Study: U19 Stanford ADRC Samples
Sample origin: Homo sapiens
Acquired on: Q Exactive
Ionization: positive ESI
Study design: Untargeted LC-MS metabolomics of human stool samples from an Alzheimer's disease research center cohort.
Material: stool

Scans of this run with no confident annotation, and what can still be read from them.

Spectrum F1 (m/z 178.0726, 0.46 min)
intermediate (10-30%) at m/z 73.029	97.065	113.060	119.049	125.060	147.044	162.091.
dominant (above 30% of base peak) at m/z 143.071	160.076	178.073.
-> Ion formula C7H8N5O+; adduct and structure open. This ion alone may not settle the call.

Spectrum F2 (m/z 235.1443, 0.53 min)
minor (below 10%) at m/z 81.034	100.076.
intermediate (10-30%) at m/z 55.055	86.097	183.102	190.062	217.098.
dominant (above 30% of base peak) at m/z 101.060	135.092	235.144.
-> Ion formula probably C13H19N2O2+. Confidence 0.82.
Annotated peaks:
235.144 = C13H19N2O2+ precursor
135.092 = C8H11N2+ loss of C5H8O2
101.060 = C5H9O2+ loss of C8H10N2
100.076 = C5H10NO+ loss of C8H9NO
86.097 = C5H12N+ loss of C8H7NO2
81.034 = C5H5O+ loss of C8H14N2O
55.055 = C4H7+ loss of C9H12N2O2

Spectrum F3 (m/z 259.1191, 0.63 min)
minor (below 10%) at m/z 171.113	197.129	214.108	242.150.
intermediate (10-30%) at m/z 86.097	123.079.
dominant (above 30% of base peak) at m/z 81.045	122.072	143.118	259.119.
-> Ranked ion formulas (unconfirmed): C13H15N4O2+ (74% of fragment height). Top candidate: [M+H]+ of C13H14N4O2. Assuming C13H15N4O2+: peaks explained: 122.072 C6H8N3+, 81.045 C4H5N2+. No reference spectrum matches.

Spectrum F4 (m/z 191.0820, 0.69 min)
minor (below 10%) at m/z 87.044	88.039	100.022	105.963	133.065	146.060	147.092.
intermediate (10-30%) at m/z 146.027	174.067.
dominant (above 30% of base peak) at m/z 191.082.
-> Ion formula probably C10H11N2O2+. This scan alone may not settle the call.

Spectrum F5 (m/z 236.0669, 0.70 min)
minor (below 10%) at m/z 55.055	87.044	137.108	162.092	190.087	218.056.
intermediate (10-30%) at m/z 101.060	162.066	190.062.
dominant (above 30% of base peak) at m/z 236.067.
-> Ion C10H10N3O4+, likely [M+H]+ of C10H9N3O4; structure open.

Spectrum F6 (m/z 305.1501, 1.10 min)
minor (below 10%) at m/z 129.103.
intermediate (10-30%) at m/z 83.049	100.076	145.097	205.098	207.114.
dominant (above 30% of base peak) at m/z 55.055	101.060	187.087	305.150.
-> Ion formula probably C16H21N2O4+. This ion alone may not settle the call. Confidence 0.57.
Annotated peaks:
305.150 = C16H21N2O4+ precursor
207.114 = C11H15N2O2+ loss of C5H6O2
205.098 = C11H13N2O2+ loss of C5H8O2
187.087 = C11H11N2O+ loss of C5H10O3
145.097 = C6H13N2O2+ loss of C10H8O2
129.103 = C6H13N2O+ loss of C10H8O3
101.060 = C5H9O2+
100.076 = C5H10NO+
83.049 = C5H7O+
55.055 = C4H7+

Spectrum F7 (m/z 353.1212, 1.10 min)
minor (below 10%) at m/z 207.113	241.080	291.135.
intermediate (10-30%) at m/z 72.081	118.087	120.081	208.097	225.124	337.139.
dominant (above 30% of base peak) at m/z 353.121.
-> Low-mass fragments fit 120.081 C8H10N+, 118.087 C5H12NO2+, 72.081 C4H10N+. Commonly read as 120.081 (phenylalanine immonium), though other structures fit. Formula: undetermined. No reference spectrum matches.

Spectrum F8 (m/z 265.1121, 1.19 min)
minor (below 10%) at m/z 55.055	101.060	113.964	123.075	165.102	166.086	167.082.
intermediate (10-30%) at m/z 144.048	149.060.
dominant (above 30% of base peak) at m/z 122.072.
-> Ion formula probably C12H17N4OS+. Confidence 0.62.
Annotated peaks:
165.102 = C9H13N2O+ loss of C3H4N2S
144.048 = C6H10NOS+ loss of C6H7N3
122.072 = C6H8N3+ loss of C6H9NOS
